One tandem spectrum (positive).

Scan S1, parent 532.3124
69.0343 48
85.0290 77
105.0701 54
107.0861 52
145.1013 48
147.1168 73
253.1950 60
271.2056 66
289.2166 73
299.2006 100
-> Likely formula C26H42O10 ([M+NH4]+, ion C26H46NO10+). Energy setting: 27.5.
Peak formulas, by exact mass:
  69.0343 C4H5O+
  85.0290 C4H5O2+
  105.0701 C8H9+
  107.0861 C8H11+
  145.1013 C11H13+
  147.1168 C11H15+
  253.1950 C19H25+
  271.2056 C19H27O+
  289.2166 C19H29O2+

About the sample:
Organism listed for the study: Sagittaria trifolia
Mass spectrometer: Q Exactive
Study: Reference metabolome of Sagittaria trifolia, several tissues, redundant spectra removed
